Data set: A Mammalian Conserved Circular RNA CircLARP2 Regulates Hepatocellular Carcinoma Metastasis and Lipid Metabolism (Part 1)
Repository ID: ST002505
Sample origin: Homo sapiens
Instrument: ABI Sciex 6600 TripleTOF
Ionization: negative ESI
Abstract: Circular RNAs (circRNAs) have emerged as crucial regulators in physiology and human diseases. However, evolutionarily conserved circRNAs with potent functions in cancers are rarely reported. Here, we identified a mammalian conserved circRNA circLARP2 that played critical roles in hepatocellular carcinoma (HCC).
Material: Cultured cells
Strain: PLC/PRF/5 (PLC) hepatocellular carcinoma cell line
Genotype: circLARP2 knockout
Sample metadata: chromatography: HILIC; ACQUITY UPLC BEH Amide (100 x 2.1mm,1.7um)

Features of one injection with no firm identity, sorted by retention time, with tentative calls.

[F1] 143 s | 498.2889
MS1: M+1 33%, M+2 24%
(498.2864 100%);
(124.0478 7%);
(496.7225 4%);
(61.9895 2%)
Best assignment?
Tentative composition C26H44NO6S-.

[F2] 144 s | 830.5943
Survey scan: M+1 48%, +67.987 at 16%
(756.5541 100%) = C42H79NO8P- loss of C3H6O2;
(770.5786 43%);
(740.5502 20%) = C45H74NO7- loss of H11O3P;
(830.5943 16%) = C45H85NO10P- (precursor);
(740.4890 10%);
(281.2501 8%);
(757.5748 8%) = C43H82O8P- loss of C2H3NO2;
(748.5443 5%) = C40H79NO9P- loss of C5H6O;
(814.5792 5%);
(59.0115 3%);
(253.2134 3%);
(267.2200 3%);
(267.2246 3%);
(277.2233 3%);
(279.2296 3%);
(748.5020 3%);
(768.5555 3%);
(771.4955 3%);
(771.5189 3%);
(771.5540 3%);
(814.5350 3%)
Annotation?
C45H85NO10P-; most likely C43H82NO8P as [M+CH3COO]-. No structure assigned. Likely class: Glycerophospholipids. Confidence 0.75.

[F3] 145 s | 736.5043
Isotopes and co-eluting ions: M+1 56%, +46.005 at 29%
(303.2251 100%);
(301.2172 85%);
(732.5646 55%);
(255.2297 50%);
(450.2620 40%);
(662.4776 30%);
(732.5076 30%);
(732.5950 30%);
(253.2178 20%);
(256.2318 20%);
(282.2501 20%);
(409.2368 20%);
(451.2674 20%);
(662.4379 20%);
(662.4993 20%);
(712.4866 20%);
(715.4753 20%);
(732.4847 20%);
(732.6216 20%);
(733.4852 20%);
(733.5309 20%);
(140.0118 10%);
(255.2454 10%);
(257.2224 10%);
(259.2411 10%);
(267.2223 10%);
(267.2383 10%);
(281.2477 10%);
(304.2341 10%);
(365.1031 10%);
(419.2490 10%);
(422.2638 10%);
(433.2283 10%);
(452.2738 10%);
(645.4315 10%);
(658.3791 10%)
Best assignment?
Ion formula C39H76ClNO7P-; adduct and structure open. This ion alone may not settle the call.

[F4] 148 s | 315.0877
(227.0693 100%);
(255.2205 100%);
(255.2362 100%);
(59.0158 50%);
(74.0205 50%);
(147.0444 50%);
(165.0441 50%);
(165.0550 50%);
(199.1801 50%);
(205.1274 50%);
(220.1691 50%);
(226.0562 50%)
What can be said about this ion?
Tentative composition C17H15O6-. This scan alone may not settle the call. Much of the strong signal is not assigned to this ion. The spectrum may be mixed.

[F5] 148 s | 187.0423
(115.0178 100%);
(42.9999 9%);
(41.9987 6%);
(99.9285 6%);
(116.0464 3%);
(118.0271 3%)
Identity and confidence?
Candidate ion formulas, none certain: C8H11O3S- (score 0.10, explains 47%). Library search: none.

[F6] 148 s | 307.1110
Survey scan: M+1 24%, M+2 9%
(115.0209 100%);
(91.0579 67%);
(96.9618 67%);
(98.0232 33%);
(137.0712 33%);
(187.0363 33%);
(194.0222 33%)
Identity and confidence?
Tentative composition C15H19N2O3S-. This scan alone may not settle the call.

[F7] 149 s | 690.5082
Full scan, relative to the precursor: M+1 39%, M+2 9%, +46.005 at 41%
(690.5107 100%) = C37H73NO8P- (precursor);
(255.2317 50%) = C16H31O2-;
(227.1985 46%);
(480.2880 5%);
(676.5072 5%);
(254.2248 4%);
(676.4780 4%);
(168.0397 3%);
(192.0485 3%);
(228.1971 3%) = C13H26NO2-;
(241.2175 3%) = C15H29O2-;
(253.2109 3%);
(281.2522 3%);
(452.2765 3%) = C21H43NO7P-;
(78.9551 1%);
(224.0726 1%);
(228.2162 1%);
(254.2024 1%);
(256.2204 1%);
(333.0897 1%);
(392.6763 1%);
(434.2552 1%);
(434.2756 1%);
(452.2585 1%);
(462.2852 1%);
(463.2978 1%);
(673.4042 1%);
(676.5620 1%);
(688.3118 1%)
Annotation?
C37H73NO8P-; most likely C37H74NO8P as [M-H]-. No structure assigned. Likely class: Glycerophospholipids. Confidence 0.82.
Candidates for C37H74NO8P [M-H]-, with the chance of each: CCCCCCCCCCCCCCCC(=O)OCC(COP(=O)(O)OCCN(C)C)OC(=O)CCCCCCCCCCCCC (30%) | CCCCCCCCCCCCCCCC(=O)OC(COC(=O)CCCCCCCCCCCCC)COP(=O)(O)OCCN(C)C (24%) | CCCCCCCCCCCCCC(=O)OCC(COP(=O)(OCC)OCCN(C)C)OC(=O)CCCCCCCCCCCCC (4%) | something else (42%)

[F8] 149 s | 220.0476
(118.0302 100%);
(177.0406 100%) = C7H5N4O2- loss of HNCO;
(61.9884 50%);
(205.1215 50%)
What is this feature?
Tentative composition C8H6N5O3-. Confidence 0.70. The spectrum may be mixed.

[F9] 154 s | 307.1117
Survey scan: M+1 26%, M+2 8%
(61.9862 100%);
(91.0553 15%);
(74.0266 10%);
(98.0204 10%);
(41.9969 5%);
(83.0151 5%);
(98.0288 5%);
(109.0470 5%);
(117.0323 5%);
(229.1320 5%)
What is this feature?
Tentative composition C15H19N2O3S-. This scan alone may not settle the call. Much of the strong signal is not assigned to this ion.

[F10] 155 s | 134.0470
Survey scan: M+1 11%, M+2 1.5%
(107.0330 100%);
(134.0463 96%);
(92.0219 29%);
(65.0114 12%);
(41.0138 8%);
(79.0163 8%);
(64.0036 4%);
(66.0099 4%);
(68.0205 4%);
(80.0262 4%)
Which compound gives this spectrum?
Ion formula C5H4N5-; adduct and structure open. This scan alone may not settle the call. Much of the strong signal is not assigned to this ion.

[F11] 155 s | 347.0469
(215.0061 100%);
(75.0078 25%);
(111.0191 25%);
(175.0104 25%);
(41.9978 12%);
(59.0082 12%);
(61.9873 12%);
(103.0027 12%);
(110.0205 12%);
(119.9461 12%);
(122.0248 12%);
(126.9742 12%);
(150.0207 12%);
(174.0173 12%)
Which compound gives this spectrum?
Neutral losses: C5H8O4 to 215.0061. Fragments with one fitting formula: 111.0191 C4H3N2O2-, 103.0027 C3H3O4-, 75.0078 C2H3O3-. Candidate ion formulas, none certain: C13H16ClN2O5S- (score 0.11, explains 82%). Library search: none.

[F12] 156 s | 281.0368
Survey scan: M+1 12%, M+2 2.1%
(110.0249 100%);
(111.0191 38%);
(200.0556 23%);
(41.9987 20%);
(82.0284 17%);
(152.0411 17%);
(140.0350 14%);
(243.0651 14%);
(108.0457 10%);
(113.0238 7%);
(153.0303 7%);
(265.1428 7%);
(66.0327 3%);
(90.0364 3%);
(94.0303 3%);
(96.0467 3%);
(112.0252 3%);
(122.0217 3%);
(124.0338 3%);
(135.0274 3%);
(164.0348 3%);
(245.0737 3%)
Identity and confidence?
Fragments with one fitting formula: 113.0238 C5H5O3-, 111.0191 C4H3N2O2-, 110.0249 C5H4NO2-, 108.0457 C6H6NO-. Candidate ion formulas, none certain: C8H14N2O5PS- (score 0.16, explains 79%). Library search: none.

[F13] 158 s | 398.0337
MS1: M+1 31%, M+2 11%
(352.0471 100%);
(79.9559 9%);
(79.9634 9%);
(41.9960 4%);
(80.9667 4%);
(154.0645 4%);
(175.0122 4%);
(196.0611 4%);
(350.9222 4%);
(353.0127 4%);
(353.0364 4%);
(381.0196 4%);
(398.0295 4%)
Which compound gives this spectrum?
Formula: undetermined. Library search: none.

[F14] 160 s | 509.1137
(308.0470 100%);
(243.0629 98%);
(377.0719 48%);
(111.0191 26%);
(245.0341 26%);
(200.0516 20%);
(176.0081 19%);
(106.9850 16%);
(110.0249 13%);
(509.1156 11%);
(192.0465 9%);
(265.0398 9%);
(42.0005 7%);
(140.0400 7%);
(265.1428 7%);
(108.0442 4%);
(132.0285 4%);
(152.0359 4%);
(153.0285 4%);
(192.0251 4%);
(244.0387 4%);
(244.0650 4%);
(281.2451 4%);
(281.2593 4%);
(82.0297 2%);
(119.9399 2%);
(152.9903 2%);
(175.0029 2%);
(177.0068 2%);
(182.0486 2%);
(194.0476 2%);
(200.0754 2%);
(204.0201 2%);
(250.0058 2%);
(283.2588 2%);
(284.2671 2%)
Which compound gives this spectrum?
Neutral losses: C5H8O4 to 377.0719. Fragments with one fitting formula: 111.0191 C4H3N2O2-, 110.0249 C5H4NO2-. Formula: undetermined. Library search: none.

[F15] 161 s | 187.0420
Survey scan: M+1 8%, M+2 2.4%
(115.0223 100%) = C5H7OS- loss of C3H4O2;
(187.0439 18%) = C8H11O3S- (precursor);
(42.9981 12%);
(71.0125 9%)
What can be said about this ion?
Tentative composition C8H11O3S-. Confidence 0.51.

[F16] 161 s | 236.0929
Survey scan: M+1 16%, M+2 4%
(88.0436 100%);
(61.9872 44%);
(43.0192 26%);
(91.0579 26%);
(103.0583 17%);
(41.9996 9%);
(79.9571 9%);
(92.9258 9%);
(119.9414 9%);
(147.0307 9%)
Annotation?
Ion formula C12H14NO4-; adduct and structure open. This scan alone may not settle the call. Much of the strong signal is not assigned to this ion.
